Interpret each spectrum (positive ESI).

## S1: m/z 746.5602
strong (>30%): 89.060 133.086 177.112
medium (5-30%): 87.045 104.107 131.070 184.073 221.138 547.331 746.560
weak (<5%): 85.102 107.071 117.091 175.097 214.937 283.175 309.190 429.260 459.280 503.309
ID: Tentative composition C37H80NO13+. Class: Organooxygen compounds. tR 111 s. CE 25.
Annotated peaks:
746.560: C37H80NO13+ (precursor)
547.331: C24H51O13+
221.138: C10H21O5+
184.073: C9H12O4+•
177.112: C8H17O4+
133.086: C6H13O3+
131.070: C6H11O3+
89.060: C4H9O2+
87.045: C4H7O2+
Structure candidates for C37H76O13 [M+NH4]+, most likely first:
CCCCCCCCCCCCCOCCOCCOCCOCCOCCOCCOCCOCCOCCOCCOCCOCCO 0.16
CCCCCCCCCCCC(C)OCCOCCOCCOCCOCCOCCOCCOCCOCCOCCOCCOCCO (in silico) 0.06
other 0.78

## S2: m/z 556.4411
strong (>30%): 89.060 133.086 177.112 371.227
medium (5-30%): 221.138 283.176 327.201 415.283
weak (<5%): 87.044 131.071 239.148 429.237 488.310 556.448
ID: Likely Octaethylene glycol monododecyl ether, CCCCCCCCCCCCOCCOCCOCCOCCOCCOCCOCCOCCO or a close isomer (C28H58O9, [M+NH4]+). Class: Organooxygen compounds. tR 104 s. CE 25.
Annotated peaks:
556.448: C28H62NO9+ (precursor)
371.227: C16H35O9+
327.201: C14H31O8+
283.176: C12H27O7+
221.138: C10H21O5+
177.112: C8H17O4+
133.086: C6H13O3+
89.060: C4H9O2+
87.044: C4H7O2+
Structure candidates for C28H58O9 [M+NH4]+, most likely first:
Octaethylene glycol monododecyl ether, CCCCCCCCCCCCOCCOCCOCCOCCOCCOCCOCCOCCO 0.74
other 0.26

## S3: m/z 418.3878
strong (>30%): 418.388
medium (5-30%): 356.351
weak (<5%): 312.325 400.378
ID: [M+H]+ of C24H51NO4; a weak lead is CCCCCCCCCCCCCCCCN(CCOCCO)CCOCCO or something close to it. tR 108 s. CE 25.
Annotated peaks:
418.388: C24H52NO4+ (precursor)
400.378: C24H50NO3+ (H2O lost)
356.351: C22H46NO2+ (C2H6O2 lost)
Structure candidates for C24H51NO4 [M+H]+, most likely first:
CCCCCCCCCCCCCCCCN(CCOCCO)CCOCCO 0.66
other 0.34

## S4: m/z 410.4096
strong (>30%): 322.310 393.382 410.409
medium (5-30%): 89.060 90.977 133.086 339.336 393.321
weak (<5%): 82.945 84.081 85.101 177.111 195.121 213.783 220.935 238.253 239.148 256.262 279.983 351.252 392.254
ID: Probably FA 18:1 amide of spermidine, C25H51N3O, as [M+H]+. tR 104 s. CE 25.

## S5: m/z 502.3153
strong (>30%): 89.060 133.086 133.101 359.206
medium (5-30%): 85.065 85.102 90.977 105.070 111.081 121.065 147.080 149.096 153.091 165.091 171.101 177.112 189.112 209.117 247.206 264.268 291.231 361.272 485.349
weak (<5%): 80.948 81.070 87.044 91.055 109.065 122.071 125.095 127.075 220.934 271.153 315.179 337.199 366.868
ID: [M+NH4]+ of C29H40O6; a weak lead is CCCc1ccc(C2OC(C(O)CO)C3OC(c4ccc(CCC)cc4)OC(CCC)C3O2)cc1 or something close to it. The spectrum may be mixed. tR 104 s. CE 25.
Annotated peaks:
291.231: C19H31O2+
264.268: C18H34N+
247.206: C17H27O+
209.117: C12H17O3+
189.112: C9H17O4+
171.101: C9H15O3+
165.091: C10H13O2+
153.091: C9H13O2+
149.096: C10H13O+
147.080: C10H11O+
133.101: C10H13+
127.075: C7H11O2+
121.065: C8H9O+
111.081: C7H11O+
105.070: C8H9+
85.102: C6H13+
85.065: C5H9O+
Structure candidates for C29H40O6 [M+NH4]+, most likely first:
CCCc1ccc(C2OC(C(O)CO)C3OC(c4ccc(CCC)cc4)OC(CCC)C3O2)cc1 0.23
other 0.77

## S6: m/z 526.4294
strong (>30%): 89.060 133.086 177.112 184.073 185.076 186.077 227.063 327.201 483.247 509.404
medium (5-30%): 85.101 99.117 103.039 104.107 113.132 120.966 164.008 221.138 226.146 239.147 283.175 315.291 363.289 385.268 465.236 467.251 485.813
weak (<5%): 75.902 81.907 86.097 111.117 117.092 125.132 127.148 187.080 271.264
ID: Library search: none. Formula: undetermined. Mass differences fit NH3 to 509.404. By mass alone: 133.086 C6H13O3+, 113.132 C8H17+, 104.107 C5H14NO+, 103.039 C4H7O3+, 99.117 C7H15+, 89.060 C4H9O2+, 85.101 C6H13+. tR 109 s. CE 25.

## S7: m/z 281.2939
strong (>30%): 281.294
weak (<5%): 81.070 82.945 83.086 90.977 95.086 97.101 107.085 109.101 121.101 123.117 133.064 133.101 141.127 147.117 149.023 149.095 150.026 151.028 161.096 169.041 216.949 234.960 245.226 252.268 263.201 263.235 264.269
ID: Composition C18H37N2+; not identified further. This scan alone may not settle the call. tR 110 s. CE 25.

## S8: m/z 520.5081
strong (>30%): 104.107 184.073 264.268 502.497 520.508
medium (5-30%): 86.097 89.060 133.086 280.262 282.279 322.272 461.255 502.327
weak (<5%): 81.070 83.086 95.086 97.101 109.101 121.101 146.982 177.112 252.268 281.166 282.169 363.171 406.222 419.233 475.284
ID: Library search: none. Formula: undetermined. By mass alone: 133.086 C6H13O3+, 104.107 C5H14NO+, 89.060 C4H9O2+, 86.097 C5H12N+. The spectrum may be mixed. tR 106 s. CE 25.

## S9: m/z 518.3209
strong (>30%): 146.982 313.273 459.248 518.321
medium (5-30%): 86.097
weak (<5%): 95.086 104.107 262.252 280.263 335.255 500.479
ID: Tentatively the lipid LPC 16:0 (C24H50NO7P, [M+Na]+). tR 104 s. CE 25.
Annotated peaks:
518.321: C24H50NNaO7P+ (precursor)
459.248: C21H41NaO7P+ (C3H9N lost)
313.273: C19H37O3+
146.982: C2H5NaO4P+
104.107: C5H14NO+
86.097: C5H12N+

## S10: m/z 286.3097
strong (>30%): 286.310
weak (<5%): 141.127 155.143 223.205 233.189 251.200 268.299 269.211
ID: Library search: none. Formula: undetermined. Mass differences fit H2O to 268.299. tR 111 s. CE 25.

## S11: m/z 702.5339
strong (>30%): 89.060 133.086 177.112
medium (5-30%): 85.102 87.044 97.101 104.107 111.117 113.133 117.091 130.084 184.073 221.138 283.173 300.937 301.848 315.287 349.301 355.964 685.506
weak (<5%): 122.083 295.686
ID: Likely formula C35H72O12 ([M+NH4]+, ion C35H76NO12+). tR 105 s. CE 25.
Annotated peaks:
221.138: C10H21O5+
184.073: C9H12O4+•
177.112: C8H17O4+
133.086: C6H13O3+
117.091: C6H13O2+
113.133: C8H17+
111.117: C8H15+
97.101: C7H13+
89.060: C4H9O2+
87.044: C4H7O2+
85.102: C6H13+
Structure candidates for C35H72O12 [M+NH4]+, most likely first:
CCCCCCCCCCCCCOCCOCCOCCOCCOCCOCCOCCOCCOCCOCCOCCO 0.47
CC(C)CCCCCCCCCCOCCOCCOCCOCCOCCOCCOCCOCCOCCOCCOCCO 0.04
other 0.49

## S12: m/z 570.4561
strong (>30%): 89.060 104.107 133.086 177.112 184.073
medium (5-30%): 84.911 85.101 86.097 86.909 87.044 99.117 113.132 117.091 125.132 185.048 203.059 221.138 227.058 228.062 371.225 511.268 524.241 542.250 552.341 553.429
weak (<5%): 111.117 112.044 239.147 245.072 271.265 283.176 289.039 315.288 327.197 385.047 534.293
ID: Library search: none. Formula: undetermined. By mass alone: 133.086 C6H13O3+, 125.132 C9H17+, 117.091 C6H13O2+, 113.132 C8H17+, 104.107 C5H14NO+, 99.117 C7H15+, 89.060 C4H9O2+, 87.044 C4H7O2+, 86.097 C5H12N+, 85.101 C6H13+. tR 112 s. CE 25.

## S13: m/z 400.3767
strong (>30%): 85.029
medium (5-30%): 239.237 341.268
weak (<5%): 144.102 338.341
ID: Tentative composition C24H50NO3+. This scan alone may not settle the call. The spectrum may be mixed. tR 108 s. CE 25.
Annotated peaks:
338.341: C22H44NO+ (C2H6O2 lost)
239.237: C16H31O+
85.029: C4H5O2+

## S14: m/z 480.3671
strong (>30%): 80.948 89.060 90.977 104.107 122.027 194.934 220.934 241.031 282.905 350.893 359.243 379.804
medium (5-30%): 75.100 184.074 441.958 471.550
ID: Tentative composition C28H50NO5+. This scan alone may not settle the call. Much of the strong signal is not assigned to this ion. tR 108 s. CE 25.

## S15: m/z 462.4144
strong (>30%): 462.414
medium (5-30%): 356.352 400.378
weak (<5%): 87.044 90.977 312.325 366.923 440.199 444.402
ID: Likely formula C26H55NO5 ([M+H]+, ion C26H56NO5+). tR 106 s. CE 25.
Annotated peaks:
462.414: C26H56NO5+ (precursor)
400.378: C24H50NO3+ (C2H6O2 lost)
356.352: C22H46NO2+
87.044: C4H7O2+
Structure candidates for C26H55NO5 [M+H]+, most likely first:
CCCCCCCCCCCCCCCCN(CCOCCO)CCOCCOCCO (in silico) 0.22
other 0.78

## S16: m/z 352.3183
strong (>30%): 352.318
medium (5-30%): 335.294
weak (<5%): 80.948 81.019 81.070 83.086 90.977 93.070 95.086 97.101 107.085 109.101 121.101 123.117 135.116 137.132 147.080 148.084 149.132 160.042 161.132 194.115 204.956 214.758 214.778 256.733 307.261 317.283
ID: Composition C20H43NNaO2+; not identified further. This ion alone may not settle the call. tR 107 s. CE 25.

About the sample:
Organism: Homo sapiens
Mass spectrometer: ABI Sciex 6600 TripleTOF
Genotype: circLARP2 knockout
Strain: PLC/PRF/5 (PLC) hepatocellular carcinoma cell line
Material: Cultured cells
This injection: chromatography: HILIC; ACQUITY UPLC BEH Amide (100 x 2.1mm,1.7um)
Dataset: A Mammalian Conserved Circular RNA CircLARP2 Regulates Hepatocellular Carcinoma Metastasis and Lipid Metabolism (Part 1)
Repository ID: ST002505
